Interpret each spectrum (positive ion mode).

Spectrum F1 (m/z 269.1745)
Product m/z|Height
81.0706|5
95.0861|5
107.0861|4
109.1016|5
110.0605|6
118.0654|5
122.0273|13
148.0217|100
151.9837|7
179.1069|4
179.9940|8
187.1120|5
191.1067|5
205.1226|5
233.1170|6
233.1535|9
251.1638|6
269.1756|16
Composition C15H25O4+; not identified further. This scan alone may not settle the call. Much of the strong signal is not assigned to this ion. It comes off at 10.3 min.

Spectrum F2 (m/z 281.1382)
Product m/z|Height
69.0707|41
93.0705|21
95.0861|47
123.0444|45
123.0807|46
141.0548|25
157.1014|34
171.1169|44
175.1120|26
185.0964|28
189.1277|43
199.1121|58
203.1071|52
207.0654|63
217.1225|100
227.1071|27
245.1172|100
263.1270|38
Mass differences fit 2 H2O to 245.1172, 3 H2O to 227.1071, CH2O2 + H2O to 217.1225. By mass alone: 171.1169 C13H15+, 157.1014 C12H13+, 123.0444 C7H7O2+, 95.0861 C7H11+, 93.0705 C7H9+, 69.0707 C5H9+. Formula: undetermined. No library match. It comes off at 10.3 min.

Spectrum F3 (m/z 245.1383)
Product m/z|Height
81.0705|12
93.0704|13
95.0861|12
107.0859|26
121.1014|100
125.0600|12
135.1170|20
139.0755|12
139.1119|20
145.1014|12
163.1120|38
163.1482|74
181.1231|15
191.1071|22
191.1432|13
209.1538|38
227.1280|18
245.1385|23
Ion C12H21O5+, likely [M+H]+ of C12H20O5; structure open. Estimated probability 0.72. It comes off at 10.3 min.
Annotated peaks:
- 81.0705 C6H9+ loss of C6H12O5
- 93.0704 C7H9+ loss of C5H12O5
- 95.0861 C7H11+ loss of C5H10O5
- 107.0859 C8H11+ loss of C4H10O5
- 121.1014 C9H13+ loss of C3H8O5
- 125.0600 C7H9O2+ loss of C5H12O3
- 135.1170 C10H15+ loss of C2H6O5
- 139.0755 C8H11O2+ loss of C4H10O3
- 139.1119 C9H15O+ loss of C3H6O4
- 145.1014 C11H13+ loss of CH8O5
- 163.1120 C11H15O+ loss of CH6O4
- 181.1231 C11H17O2+ loss of CH2O2 + H2O
- 191.1071 C12H15O2+ loss of 3 H2O
- 227.1280 C12H19O4+ loss of H2O
- 245.1385 precursor

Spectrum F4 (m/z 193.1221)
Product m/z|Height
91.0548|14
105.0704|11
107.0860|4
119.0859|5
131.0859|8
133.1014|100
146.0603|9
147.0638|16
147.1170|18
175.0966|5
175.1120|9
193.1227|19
Likely Jasmonic acid, CCC=CCC1C(=O)CCC1CC(=O)O (C12H18O3, [M+H-H2O]+). Estimated probability 0.75. It comes off at 10.4 min.
Candidates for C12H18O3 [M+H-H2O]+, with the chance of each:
- Jasmonic acid, CCC=CCC1C(=O)CCC1CC(=O)O: 0.75
- other: 0.25
Annotated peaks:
- 91.0548 C7H7+ loss of C5H10O2
- 105.0704 C8H9+ loss of C4H8O2
- 107.0860 C8H11+ loss of C4H6O2
- 119.0859 C9H11+ loss of C3H6O2
- 131.0859 C10H11+ loss of C2H6O2
- 133.1014 C10H13+ loss of C2H4O2
- 147.1170 C11H15+ loss of CH2O2
- 175.1120 C12H15O+ loss of H2O
- 193.1227 precursor

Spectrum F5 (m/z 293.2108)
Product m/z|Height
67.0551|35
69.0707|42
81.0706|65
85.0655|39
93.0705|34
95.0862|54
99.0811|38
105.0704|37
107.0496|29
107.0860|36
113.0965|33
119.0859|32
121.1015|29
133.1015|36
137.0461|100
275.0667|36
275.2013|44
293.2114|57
Composition C18H29O3+; not identified further. Estimated probability 0.99. It comes off at 10.7 min.
Annotated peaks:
- 67.0551 C5H7+
- 69.0707 C5H9+
- 81.0706 C6H9+
- 85.0655 C5H9O+
- 93.0705 C7H9+
- 95.0862 C7H11+ loss of C11H18O3
- 99.0811 C6H11O+ loss of C12H18O2
- 105.0704 C8H9+ loss of C10H20O3
- 107.0496 C7H7O+ loss of C11H22O2
- 107.0860 C8H11+ loss of C10H18O3
- 113.0965 C7H13O+ loss of C11H16O2
- 119.0859 C9H11+ loss of C9H18O3
- 121.1015 C9H13+ loss of C9H16O3
- 133.1015 C10H13+ loss of C8H16O3
- 275.2013 C18H27O2+ loss of H2O
- 293.2114 precursor

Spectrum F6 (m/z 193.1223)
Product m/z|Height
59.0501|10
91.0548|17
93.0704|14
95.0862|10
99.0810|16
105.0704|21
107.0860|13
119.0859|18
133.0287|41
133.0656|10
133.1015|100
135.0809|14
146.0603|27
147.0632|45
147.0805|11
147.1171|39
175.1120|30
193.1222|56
Likely Jasmonic acid, CCC=CCC1C(=O)CCC1CC(=O)O (C12H18O3, [M+H-H2O]+). Estimated probability 0.72. It comes off at 10.7 min.
Candidates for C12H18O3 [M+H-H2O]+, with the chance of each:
- Jasmonic acid, CCC=CCC1C(=O)CCC1CC(=O)O: 0.72
- other: 0.28
Annotated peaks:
- 59.0501 C3H7O+ loss of C9H10O
- 91.0548 C7H7+ loss of C5H10O2
- 93.0704 C7H9+ loss of C5H8O2
- 95.0862 C7H11+ loss of C5H6O2
- 99.0810 C6H11O+ loss of C6H6O
- 105.0704 C8H9+ loss of C4H8O2
- 107.0860 C8H11+ loss of C4H6O2
- 119.0859 C9H11+ loss of C3H6O2
- 133.0656 C9H9O+ loss of C3H8O
- 133.1015 C10H13+ loss of C2H4O2
- 135.0809 C9H11O+ loss of C3H6O
- 147.0805 C10H11O+ loss of C2H6O
- 147.1171 C11H15+ loss of CH2O2
- 175.1120 C12H15O+ loss of H2O
- 193.1222 precursor

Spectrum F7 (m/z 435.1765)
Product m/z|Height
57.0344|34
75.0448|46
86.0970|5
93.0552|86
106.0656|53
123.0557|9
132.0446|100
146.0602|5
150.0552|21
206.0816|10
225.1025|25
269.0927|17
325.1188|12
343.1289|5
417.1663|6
Best ion formula, uncertain: C21H27N2O8+. Estimated probability 0.63. It comes off at 10.8 min.
Candidates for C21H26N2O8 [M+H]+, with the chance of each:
- O=C(Nc1ccc(Cc2ccc(NC(=O)OCC(O)CO)cc2)cc1)OCC(O)CO (in silico): 0.18
- other: 0.82
Annotated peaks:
- 57.0344 C3H5O+
- 75.0448 C3H7O2+
- 86.0970 C5H12N+
- 93.0552 C3H9O3+
- 106.0656 C7H8N+
- 123.0557 C6H7N2O+
- 132.0446 C8H6NO+
- 146.0602 C9H8NO+
- 150.0552 C8H8NO2+
- 206.0816 C11H12NO3+
- 225.1025 C14H13N2O+
- 269.0927 C15H13N2O3+ loss of C6H14O5
- 325.1188 C18H17N2O4+ loss of C3H10O4
- 343.1289 C18H19N2O5+ loss of C3H8O3
- 417.1663 C21H25N2O7+ loss of H2O

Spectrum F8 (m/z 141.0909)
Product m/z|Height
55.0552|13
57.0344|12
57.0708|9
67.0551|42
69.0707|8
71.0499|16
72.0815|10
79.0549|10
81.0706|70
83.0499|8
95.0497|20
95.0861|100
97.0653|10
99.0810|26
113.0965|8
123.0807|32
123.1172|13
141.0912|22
Ion C8H13O2+, likely [M+H]+ of C8H12O2; structure open. Estimated probability 0.81. It comes off at 10.8 min.
Annotated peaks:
- 55.0552 C4H7+ loss of C4H6O2
- 57.0344 C3H5O+ loss of C5H8O
- 57.0708 C4H9+ loss of C4H4O2
- 67.0551 C5H7+ loss of C3H6O2
- 69.0707 C5H9+ loss of C3H4O2
- 71.0499 C4H7O+ loss of C4H6O
- 79.0549 C6H7+ loss of C2H6O2
- 81.0706 C6H9+ loss of C2H4O2
- 83.0499 C5H7O+ loss of C3H6O
- 95.0497 C6H7O+ loss of C2H6O
- 95.0861 C7H11+ loss of CH2O2
- 97.0653 C6H9O+ loss of C2H4O
- 99.0810 C6H11O+ loss of C2H2O
- 113.0965 C7H13O+ loss of CO
- 123.0807 C8H11O+ loss of H2O
- 141.0912 precursor

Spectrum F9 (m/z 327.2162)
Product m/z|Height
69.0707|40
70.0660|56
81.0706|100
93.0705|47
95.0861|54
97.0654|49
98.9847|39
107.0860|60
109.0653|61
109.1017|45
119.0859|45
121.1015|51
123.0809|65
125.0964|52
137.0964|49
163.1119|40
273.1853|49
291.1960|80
Mass differences fit 2 H2O to 291.1960, 3 H2O to 273.1853. By mass alone: 123.0809 C8H11O+, 121.1015 C9H13+, 119.0859 C9H11+, 109.1017 C8H13+, 109.0653 C7H9O+, 107.0860 C8H11+, 97.0654 C6H9O+, 95.0861 C7H11+, 93.0705 C7H9+, 81.0706 C6H9+, 70.0660 C4H8N+, 69.0707 C5H9+. Formula: undetermined. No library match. It comes off at 11.0 min.

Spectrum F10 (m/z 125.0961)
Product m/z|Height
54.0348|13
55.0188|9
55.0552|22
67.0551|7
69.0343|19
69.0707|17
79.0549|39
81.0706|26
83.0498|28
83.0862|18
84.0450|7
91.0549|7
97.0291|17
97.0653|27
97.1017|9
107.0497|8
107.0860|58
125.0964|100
Ion C8H13O+, likely [M+H]+ of C8H12O; structure open. Estimated probability 0.78. It comes off at 11.1 min.
Annotated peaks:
- 55.0188 C3H3O+ loss of C5H10
- 55.0552 C4H7+ loss of C4H6O
- 67.0551 C5H7+ loss of C3H6O
- 69.0343 C4H5O+ loss of C4H8
- 69.0707 C5H9+ loss of C3H4O
- 79.0549 C6H7+ loss of C2H6O
- 81.0706 C6H9+ loss of C2H4O
- 83.0498 C5H7O+ loss of C3H6
- 83.0862 C6H11+ loss of C2H2O
- 91.0549 C7H7+ loss of CH6O
- 97.0653 C6H9O+ loss of C2H4
- 97.1017 C7H13+ loss of CO
- 107.0860 C8H11+ loss of H2O
- 125.0964 precursor

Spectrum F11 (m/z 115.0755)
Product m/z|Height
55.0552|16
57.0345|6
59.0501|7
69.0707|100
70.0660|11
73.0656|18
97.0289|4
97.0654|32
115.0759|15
Mass differences fit H2O to 97.0654, C2H2O to 73.0656, CH2O2 to 69.0707, C2H4O2 to 55.0552. By mass alone: 97.0654 C6H9O+, 73.0656 C4H9O+, 70.0660 C4H8N+, 69.0707 C5H9+, 59.0501 C3H7O+, 57.0345 C3H5O+, 55.0552 C4H7+. Formula: undetermined. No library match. It comes off at 11.1 min.

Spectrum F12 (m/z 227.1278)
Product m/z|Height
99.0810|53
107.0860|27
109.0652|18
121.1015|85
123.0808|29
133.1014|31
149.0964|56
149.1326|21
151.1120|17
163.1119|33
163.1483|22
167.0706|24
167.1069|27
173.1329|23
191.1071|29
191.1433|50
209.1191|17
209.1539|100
Ion C12H19O4+, likely [M+H]+ of C12H18O4; structure open. Estimated probability 0.87. It comes off at 11.1 min.
Annotated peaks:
- 99.0810 C6H11O+ loss of C6H8O3
- 107.0860 C8H11+ loss of C4H8O4
- 109.0652 C7H9O+ loss of C5H10O3
- 121.1015 C9H13+ loss of C3H6O4
- 123.0808 C8H11O+ loss of C4H8O3
- 133.1014 C10H13+ loss of C2H6O4
- 149.0964 C10H13O+ loss of C2H6O3
- 149.1326 C11H17+ loss of CH2O4
- 151.1120 C10H15O+ loss of C2H4O3
- 163.1119 C11H15O+ loss of CH2O2 + H2O
- 167.0706 C9H11O3+ loss of C3H8O
- 167.1069 C10H15O2+ loss of C2H4O2
- 191.1071 C12H15O2+ loss of 2 H2O
- 209.1191 C12H17O3+ loss of H2O

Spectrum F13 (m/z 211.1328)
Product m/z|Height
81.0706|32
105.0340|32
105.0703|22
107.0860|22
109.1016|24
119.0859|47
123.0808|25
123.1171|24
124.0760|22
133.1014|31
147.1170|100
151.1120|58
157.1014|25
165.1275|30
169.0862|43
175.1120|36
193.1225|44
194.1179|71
Ion C12H19O3+, likely [M+H]+ of C12H18O3; structure open. Estimated probability 0.85. It comes off at 11.1 min.
Candidates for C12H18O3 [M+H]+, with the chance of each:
- Jasmonic acid, CCC=CCC1C(=O)CCC1CC(=O)O: 0.17
- 1-oxacyclotridec-11-ene-2,13-dione, O=C1C=CCCCCCCCCC(=O)O1: 0.08
- 3-[(E)-oct-1-enyl]oxolane-2,5-dione, CCCCCCC=CC1CC(=O)OC1=O: 0.05
- other: 0.70
Annotated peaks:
- 81.0706 C6H9+ loss of C6H10O3
- 105.0340 C7H5O+ loss of C5H14O2
- 105.0703 C8H9+ loss of C4H10O3
- 107.0860 C8H11+ loss of C4H8O3
- 109.1016 C8H13+ loss of C4H6O3
- 119.0859 C9H11+ loss of C3H8O3
- 123.0808 C8H11O+ loss of C4H8O2
- 123.1171 C9H15+ loss of C3H4O3
- 133.1014 C10H13+ loss of C2H6O3
- 147.1170 C11H15+ loss of CH2O2 + H2O
- 151.1120 C10H15O+ loss of C2H4O2
- 157.1014 C12H13+ loss of 3 H2O
- 165.1275 C11H17O+ loss of CH2O2
- 169.0862 C9H13O3+ loss of C3H6
- 175.1120 C12H15O+ loss of 2 H2O
- 193.1225 C12H17O2+ loss of H2O

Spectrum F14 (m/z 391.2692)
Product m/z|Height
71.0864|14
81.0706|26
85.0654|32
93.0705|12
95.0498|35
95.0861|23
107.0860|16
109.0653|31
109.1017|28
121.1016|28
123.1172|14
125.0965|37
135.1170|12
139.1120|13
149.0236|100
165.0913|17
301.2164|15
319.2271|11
Best ion formula, uncertain: C20H39O7+. Estimated probability 0.56. It comes off at 11.2 min.
Annotated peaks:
- 71.0864 C5H11+
- 81.0706 C6H9+
- 85.0654 C5H9O+
- 93.0705 C7H9+
- 95.0498 C6H7O+
- 95.0861 C7H11+
- 107.0860 C8H11+
- 109.0653 C7H9O+
- 109.1017 C8H13+
- 121.1016 C9H13+
- 123.1172 C9H15+
- 125.0965 C8H13O+
- 135.1170 C10H15+
- 139.1120 C9H15O+
- 149.0236 C8H5O3+
- 165.0913 C10H13O2+
- 301.2164 C20H29O2+ loss of H10O5
- 319.2271 C20H31O3+ loss of H8O4

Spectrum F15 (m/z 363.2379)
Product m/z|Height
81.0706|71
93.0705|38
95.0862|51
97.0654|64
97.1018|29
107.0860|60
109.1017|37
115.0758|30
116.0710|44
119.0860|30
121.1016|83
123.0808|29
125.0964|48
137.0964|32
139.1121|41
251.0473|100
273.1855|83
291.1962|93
By mass alone: 123.0808 C8H11O+, 121.1016 C9H13+, 119.0860 C9H11+, 116.0710 C5H10NO2+, 115.0758 C6H11O2+, 109.1017 C8H13+, 107.0860 C8H11+, 97.1018 C7H13+, 97.0654 C6H9O+, 95.0862 C7H11+, 93.0705 C7H9+, 81.0706 C6H9+. Formula: undetermined. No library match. It comes off at 11.2 min.

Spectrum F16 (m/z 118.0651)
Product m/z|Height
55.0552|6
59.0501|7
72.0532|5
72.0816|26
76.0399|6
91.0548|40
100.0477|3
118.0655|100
Composition C8H8N+; not identified further. Possibly formed in the source. It comes off at 11.2 min.

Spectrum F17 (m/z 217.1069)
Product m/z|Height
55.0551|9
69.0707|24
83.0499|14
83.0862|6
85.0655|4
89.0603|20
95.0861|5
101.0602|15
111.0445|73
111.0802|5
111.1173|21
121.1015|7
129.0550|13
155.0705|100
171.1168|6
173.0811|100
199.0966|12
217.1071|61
Ion C10H17O5+, likely [M+H]+ of C10H16O5; structure open. Estimated probability 0.78. It comes off at 11.3 min.
Candidates, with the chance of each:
- Lactone G (AA-DEG), O=C1CCCCC(=O)OCCOCCO1 as [M+H]+: 0.38
- bis(2-hydroxyethyl) hexanedioate, O=C(CCCCC(=O)OCCO)OCCO as [M+H-H2O]+: 0.08
- other: 0.54
Annotated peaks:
- 55.0551 C4H7+ loss of C6H10O5
- 69.0707 C5H9+ loss of C5H8O5
- 83.0499 C5H7O+ loss of C5H10O4
- 83.0862 C6H11+ loss of C4H6O5
- 85.0655 C5H9O+ loss of C5H8O4
- 89.0603 C4H9O2+ loss of C6H8O3
- 95.0861 C7H11+ loss of C3H6O5
- 101.0602 C5H9O2+ loss of C5H8O3
- 111.0445 C6H7O2+ loss of C4H10O3
- 111.0802 C7H11O+ loss of C3H6O4
- 111.1173 C8H15+ loss of C2H2O5
- 121.1015 C9H13+ loss of CH4O5
- 129.0550 C6H9O3+ loss of C4H8O2
- 155.0705 C8H11O3+ loss of C2H6O2
- 173.0811 C8H13O4+ loss of C2H4O
- 199.0966 C10H15O4+ loss of H2O
- 217.1071 precursor

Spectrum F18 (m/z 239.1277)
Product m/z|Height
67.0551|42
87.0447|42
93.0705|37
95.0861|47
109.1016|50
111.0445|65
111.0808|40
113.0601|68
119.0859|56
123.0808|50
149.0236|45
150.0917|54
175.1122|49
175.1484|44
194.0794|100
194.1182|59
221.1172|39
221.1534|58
Mass differences fit H2O to 221.1172, CH2O2 + H2O to 175.1122, C6H10O4 to 93.0705. By mass alone: 123.0808 C8H11O+, 119.0859 C9H11+, 113.0601 C6H9O2+, 111.0808 C7H11O+, 111.0445 C6H7O2+, 109.1016 C8H13+, 95.0861 C7H11+, 93.0705 C7H9+, 87.0447 C4H7O2+, 67.0551 C5H7+. Formula: undetermined. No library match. It comes off at 11.3 min.

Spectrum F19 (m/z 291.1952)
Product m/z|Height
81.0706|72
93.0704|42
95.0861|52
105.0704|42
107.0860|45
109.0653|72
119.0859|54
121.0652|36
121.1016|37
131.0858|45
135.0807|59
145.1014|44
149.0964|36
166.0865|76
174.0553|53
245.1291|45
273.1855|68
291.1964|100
Composition C18H27O3+; not identified further. Estimated probability 1.00. It comes off at 11.3 min.
Annotated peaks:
- 81.0706 C6H9+
- 93.0704 C7H9+ loss of C11H18O3
- 95.0861 C7H11+ loss of C11H16O3
- 105.0704 C8H9+ loss of C10H18O3
- 107.0860 C8H11+ loss of C10H16O3
- 109.0653 C7H9O+ loss of C11H18O2
- 119.0859 C9H11+ loss of C9H16O3
- 121.0652 C8H9O+ loss of C10H18O2
- 121.1016 C9H13+ loss of C9H14O3
- 131.0858 C10H11+ loss of C8H16O3
- 135.0807 C9H11O+ loss of C9H16O2
- 145.1014 C11H13+ loss of C7H14O3
- 149.0964 C10H13O+ loss of C8H14O2
- 273.1855 C18H25O2+ loss of H2O
- 291.1964 precursor

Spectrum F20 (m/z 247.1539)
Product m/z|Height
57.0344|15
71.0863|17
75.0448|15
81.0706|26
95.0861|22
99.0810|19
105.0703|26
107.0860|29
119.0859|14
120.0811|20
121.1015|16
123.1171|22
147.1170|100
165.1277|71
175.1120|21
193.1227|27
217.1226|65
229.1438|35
Mass differences fit H2O to 229.1438, 3 H2O to 193.1227. By mass alone: 123.1171 C9H15+, 120.0811 C8H10N+, 107.0860 C8H11+, 105.0703 C8H9+, 99.0810 C6H11O+, 95.0861 C7H11+, 81.0706 C6H9+, 75.0448 C3H7O2+, 71.0863 C5H11+, 57.0344 C3H5O+. Formula: undetermined. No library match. It comes off at 11.4 min.

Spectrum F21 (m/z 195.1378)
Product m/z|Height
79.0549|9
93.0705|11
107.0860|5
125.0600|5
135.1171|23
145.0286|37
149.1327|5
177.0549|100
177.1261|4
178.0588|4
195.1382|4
Composition C12H19O2+; not identified further. Much of the strong signal is not assigned to this ion. It comes off at 11.4 min.

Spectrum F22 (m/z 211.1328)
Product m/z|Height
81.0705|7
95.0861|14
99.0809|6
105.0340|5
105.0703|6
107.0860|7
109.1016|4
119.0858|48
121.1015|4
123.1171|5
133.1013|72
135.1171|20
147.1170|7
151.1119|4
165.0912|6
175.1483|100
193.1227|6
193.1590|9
Composition C12H19O3+; not identified further. Possibly formed in the source. Estimated probability 1.00. It comes off at 11.4 min.
Annotated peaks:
- 81.0705 C6H9+ loss of C6H10O3
- 95.0861 C7H11+ loss of C5H8O3
- 99.0809 C6H11O+ loss of C6H8O2
- 105.0340 C7H5O+ loss of C5H14O2
- 105.0703 C8H9+ loss of C4H10O3
- 107.0860 C8H11+ loss of C4H8O3
- 109.1016 C8H13+ loss of C4H6O3
- 119.0858 C9H11+ loss of C3H8O3
- 121.1015 C9H13+ loss of C3H6O3
- 123.1171 C9H15+ loss of C3H4O3
- 133.1013 C10H13+ loss of C2H6O3
- 135.1171 C10H15+ loss of C2H4O3
- 147.1170 C11H15+ loss of CH2O2 + H2O
- 151.1119 C10H15O+ loss of C2H4O2
- 165.0912 C10H13O2+ loss of C2H6O
- 193.1227 C12H17O2+ loss of H2O

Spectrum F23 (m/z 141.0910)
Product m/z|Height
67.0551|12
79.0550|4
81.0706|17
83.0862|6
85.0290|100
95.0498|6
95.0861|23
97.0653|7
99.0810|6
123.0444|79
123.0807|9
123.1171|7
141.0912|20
Ion C8H13O2+, likely [M+H]+ of C8H12O2; structure open. Estimated probability 0.75. It comes off at 11.6 min.
Annotated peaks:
- 67.0551 C5H7+ loss of C3H6O2
- 79.0550 C6H7+ loss of C2H6O2
- 81.0706 C6H9+ loss of C2H4O2
- 83.0862 C6H11+ loss of C2H2O2
- 85.0290 C4H5O2+ loss of C4H8
- 95.0498 C6H7O+ loss of C2H6O
- 95.0861 C7H11+ loss of CH2O2
- 97.0653 C6H9O+ loss of C2H4O
- 99.0810 C6H11O+ loss of C2H2O
- 123.0807 C8H11O+ loss of H2O
- 141.0912 precursor

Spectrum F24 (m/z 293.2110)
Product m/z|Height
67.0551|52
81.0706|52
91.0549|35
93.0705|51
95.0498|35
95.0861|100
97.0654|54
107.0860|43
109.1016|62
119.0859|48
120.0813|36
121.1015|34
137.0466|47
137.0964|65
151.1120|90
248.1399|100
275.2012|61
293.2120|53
Mass differences fit H2O to 275.2012. By mass alone: 121.1015 C9H13+, 119.0859 C9H11+, 109.1016 C8H13+, 107.0860 C8H11+, 97.0654 C6H9O+, 95.0861 C7H11+, 95.0498 C6H7O+, 93.0705 C7H9+, 91.0549 C7H7+, 81.0706 C6H9+, 67.0551 C5H7+. Formula: undetermined. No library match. It comes off at 11.6 min.

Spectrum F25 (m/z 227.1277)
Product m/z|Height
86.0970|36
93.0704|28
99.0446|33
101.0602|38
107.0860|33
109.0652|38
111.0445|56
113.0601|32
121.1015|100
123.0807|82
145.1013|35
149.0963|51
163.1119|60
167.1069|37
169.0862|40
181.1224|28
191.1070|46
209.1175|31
Mass differences fit H2O to 209.1175, 2 H2O to 191.1070, C2H4O2 to 167.1069, CH2O2 + H2O to 163.1119. By mass alone: 121.1015 C9H13+, 113.0601 C6H9O2+, 111.0445 C6H7O2+, 109.0652 C7H9O+, 107.0860 C8H11+, 101.0602 C5H9O2+, 99.0446 C5H7O2+, 93.0704 C7H9+, 86.0970 C5H12N+. Formula: undetermined. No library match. It comes off at 11.7 min.

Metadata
Organism or sample type: Mus musculus
Acquired on: Q-Exactive
Study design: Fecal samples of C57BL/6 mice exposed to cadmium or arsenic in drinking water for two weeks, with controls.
This injection: method: nanoLC Q-Exactive positive DDA; medium: drinking water; material: feces; strain: C57BL/6; time: 2 weeks exposure
Title: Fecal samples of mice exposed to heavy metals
